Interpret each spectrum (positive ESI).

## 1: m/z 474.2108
171.067: 7 [C9H7N4+]
180.079: 7 [C11H11NNa+]
207.093: 30
289.181: 7
300.148: 31
328.146: 10
346.149: 12
431.199: 7
446.201: 12
474.210: 100 [C24H29N5NaO4+ (precursor)]
ID: [M+Na]+ of C24H29N5O4; probably Valeryl-4-hydroxyvalsartan, CC(O)CCC(=O)N(Cc1ccc(-c2ccccc2-c2nn[nH]n2)cc1)C(C(=O)O)C(C)C or a near isomer. RT = 3.9 min.
Ranked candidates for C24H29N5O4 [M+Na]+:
Valeryl-4-hydroxyvalsartan, CC(O)CCC(=O)N(Cc1ccc(-c2ccccc2-c2nn[nH]n2)cc1)C(C(=O)O)C(C)C: 43%
CCOC(=O)C(C(C)CO)N(Cc1ccc(-c2ccccc2-c2nn[nH]n2)cc1)C(=O)CC (in silico): 5%
not listed: 52%

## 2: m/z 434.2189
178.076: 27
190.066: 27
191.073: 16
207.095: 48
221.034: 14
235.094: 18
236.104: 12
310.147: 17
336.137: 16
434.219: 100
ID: Tentative composition C24H28N5O3+. RT = 3.9 min

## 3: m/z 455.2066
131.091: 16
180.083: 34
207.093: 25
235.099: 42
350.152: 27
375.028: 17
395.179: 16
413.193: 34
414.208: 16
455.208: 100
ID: Tentative composition C26H31O7+. A better scan would help confirm this. Some main peaks are unassigned, so the spectrum may be mixed. RT = 4.2 min

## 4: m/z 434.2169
179.080: 22
180.079: 15 [C13H10N+]
192.080: 14 [C14H10N+]
207.092: 85 [C14H11N2+]
235.098: 100 [C14H11N4+]
236.104: 36 [C14H12N4+•]
289.129: 20 [C14H17N4O3+]
306.171: 15 [C18H20N5+]
311.365: 12
350.164: 22
ID: Tentative composition C24H28N5O3+. RT = 4.6 min.
Ranked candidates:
Valeryl-4-hydroxyvalsartan, CC(O)CCC(=O)N(Cc1ccc(-c2ccccc2-c2nn[nH]n2)cc1)C(C(=O)O)C(C)C as [M+H-H2O]+: 30%
CCCCC(=O)N(Cc1ccc(-c2ccccc2-c2nn[nH]n2)cc1)C(C(=O)O)=C(C)C as [M+H]+: 4%
CCC(=O)N(Cc1ccc(-c2ccccc2-c2nn[nH]n2)cc1)CC1(C(=O)O)CCCC1 as [M+H]+ (in silico): 3%
not listed: 63%

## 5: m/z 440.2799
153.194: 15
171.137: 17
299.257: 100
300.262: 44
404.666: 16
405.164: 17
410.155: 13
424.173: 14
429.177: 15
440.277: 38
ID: Tentative composition C27H38NO4+. Some main peaks are unassigned, so the spectrum may be mixed. RT = 5.4 min

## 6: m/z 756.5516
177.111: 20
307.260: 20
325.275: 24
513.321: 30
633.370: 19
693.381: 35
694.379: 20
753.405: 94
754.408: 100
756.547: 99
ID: Tentative composition C38H78NO13+. A better scan would help confirm this. Some main peaks are unassigned, so the spectrum may be mixed. RT = 6.7 min

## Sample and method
Organism or sample type: Homo sapiens
MS platform: maXis
Study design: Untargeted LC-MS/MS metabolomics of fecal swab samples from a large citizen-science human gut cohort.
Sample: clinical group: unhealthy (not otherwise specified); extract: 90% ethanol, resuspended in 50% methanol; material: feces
Project: AmericanGut3K dataset
Accession: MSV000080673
